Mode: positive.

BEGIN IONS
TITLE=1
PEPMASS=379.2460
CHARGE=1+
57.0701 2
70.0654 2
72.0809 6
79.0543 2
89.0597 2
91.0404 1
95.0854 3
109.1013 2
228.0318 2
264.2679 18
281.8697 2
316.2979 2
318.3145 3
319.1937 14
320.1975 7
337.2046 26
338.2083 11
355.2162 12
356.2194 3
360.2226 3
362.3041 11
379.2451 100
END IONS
Small ions: 109.1013 C8H13+, 95.0854 C7H11+, 89.0597 C4H9O2+, 79.0543 C6H7+, 72.0809 C4H10N+, 70.0654 C4H8N+, 57.0701 C4H9+. RT = 6.5 min

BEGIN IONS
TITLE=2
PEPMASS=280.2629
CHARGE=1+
55.0547 27 C4H7+
57.0703 27 C4H9+
67.0545 50 C5H7+
69.0702 57 C5H9+
71.0858 21 C5H11+
81.0700 96 C6H9+
83.0856 55 C6H11+
93.0699 29 C7H9+
95.0854 100 C7H11+
97.1011 42 C7H13+
107.0854 27 C8H11+
109.1011 64 C8H13+
119.0855 23 C9H11+
121.1012 31 C9H13+
123.1166 34 C9H15+
133.1010 33 C10H13+
135.1168 24 C10H15+
147.1167 28 C11H15+
161.1324 22
245.2262 65 C18H29+ (H2O + NH3 lost)
263.2365 61 C18H31O+ (NH3 lost)
280.2625 50 precursor
END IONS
Composition C18H34NO+; not identified further. RT = 6.5 min

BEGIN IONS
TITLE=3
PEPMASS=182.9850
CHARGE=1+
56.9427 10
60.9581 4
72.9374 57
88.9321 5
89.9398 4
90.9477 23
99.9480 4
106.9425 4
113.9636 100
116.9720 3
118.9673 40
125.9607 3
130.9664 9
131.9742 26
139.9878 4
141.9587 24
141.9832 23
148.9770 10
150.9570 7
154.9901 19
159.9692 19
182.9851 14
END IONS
Reads as inorganic or metal-containing ion. RT = 6.5 min

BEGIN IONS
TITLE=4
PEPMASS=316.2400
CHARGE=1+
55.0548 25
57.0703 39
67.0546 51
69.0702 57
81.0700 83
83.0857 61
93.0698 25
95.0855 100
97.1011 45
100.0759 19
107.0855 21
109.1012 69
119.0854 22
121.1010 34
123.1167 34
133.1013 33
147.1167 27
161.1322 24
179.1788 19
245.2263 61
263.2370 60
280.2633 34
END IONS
Neutral losses: HCl to 280.2633. Small ions: 161.1322 C12H17+, 147.1167 C11H15+, 133.1013 C10H13+, 123.1167 C9H15+, 121.1010 C9H13+, 119.0854 C9H11+, 109.1012 C8H13+, 107.0855 C8H11+, 100.0759 C5H10NO+, 97.1011 C7H13+, 95.0855 C7H11+, 93.0698 C7H9+, 83.0857 C6H11+, 81.0700 C6H9+, 69.0702 C5H9+, 67.0546 C5H7+, 57.0703 C4H9+, 55.0548 C4H7+. RT = 6.5 min

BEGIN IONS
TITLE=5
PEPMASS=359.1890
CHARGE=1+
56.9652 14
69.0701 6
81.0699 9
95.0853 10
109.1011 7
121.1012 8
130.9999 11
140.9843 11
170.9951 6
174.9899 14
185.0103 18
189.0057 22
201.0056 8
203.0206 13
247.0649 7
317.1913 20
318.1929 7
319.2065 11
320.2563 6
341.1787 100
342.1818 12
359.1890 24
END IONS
Reads as metal adduct ion. RT = 6.6 min

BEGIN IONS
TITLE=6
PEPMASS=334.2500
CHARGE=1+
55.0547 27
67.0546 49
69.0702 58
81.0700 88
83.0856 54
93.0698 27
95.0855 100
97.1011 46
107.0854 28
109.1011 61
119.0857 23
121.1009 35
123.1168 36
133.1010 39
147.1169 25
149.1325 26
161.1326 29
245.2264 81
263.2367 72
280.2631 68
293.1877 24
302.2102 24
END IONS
Small ions: 161.1326 C12H17+, 149.1325 C11H17+, 147.1169 C11H15+, 133.1010 C10H13+, 123.1168 C9H15+, 121.1009 C9H13+, 119.0857 C9H11+, 109.1011 C8H13+, 107.0854 C8H11+, 97.1011 C7H13+, 95.0855 C7H11+, 93.0698 C7H9+, 83.0856 C6H11+, 81.0700 C6H9+, 69.0702 C5H9+, 67.0546 C5H7+, 55.0547 C4H7+. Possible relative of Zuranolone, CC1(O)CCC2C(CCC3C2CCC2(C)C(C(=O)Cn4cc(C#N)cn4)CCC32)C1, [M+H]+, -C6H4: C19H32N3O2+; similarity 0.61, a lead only. RT = 6.5 min

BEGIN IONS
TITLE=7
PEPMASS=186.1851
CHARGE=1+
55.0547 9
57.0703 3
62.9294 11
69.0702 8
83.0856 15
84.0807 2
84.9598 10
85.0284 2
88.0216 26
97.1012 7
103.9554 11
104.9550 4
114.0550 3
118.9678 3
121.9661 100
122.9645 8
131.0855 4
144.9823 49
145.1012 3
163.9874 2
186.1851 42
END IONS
Ion formula probably C11H24NO+. The call may need more than this one scan. Much of the strong signal is not assigned to this ion. RT = 6.6 min

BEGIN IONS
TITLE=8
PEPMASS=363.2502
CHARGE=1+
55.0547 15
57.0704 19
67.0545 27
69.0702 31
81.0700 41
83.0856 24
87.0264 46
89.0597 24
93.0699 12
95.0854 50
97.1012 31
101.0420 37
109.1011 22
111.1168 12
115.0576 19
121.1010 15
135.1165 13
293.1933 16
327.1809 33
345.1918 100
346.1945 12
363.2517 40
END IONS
Small ions: 135.1165 C10H15+, 121.1010 C9H13+, 111.1168 C8H15+, 109.1011 C8H13+, 97.1012 C7H13+, 95.0854 C7H11+, 93.0699 C7H9+, 89.0597 C4H9O2+, 83.0856 C6H11+, 81.0700 C6H9+, 69.0702 C5H9+, 67.0545 C5H7+, 57.0704 C4H9+, 55.0547 C4H7+. Commonly read as 89.0597 (polyethylene glycol unit), though other structures fit. RT = 6.5 min

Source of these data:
Sample origin: Mus musculus
MS platform: Q Exactive
Study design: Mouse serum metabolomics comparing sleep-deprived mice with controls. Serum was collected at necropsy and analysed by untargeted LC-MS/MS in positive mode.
Material: serum
Extract: methanol-water (4:1)
Health: healthy
Strain: C57BL/6N
Method: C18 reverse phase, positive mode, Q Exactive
Treatment: control (no sleep deprivation)
Data set: ONR Primary - plasma
Repository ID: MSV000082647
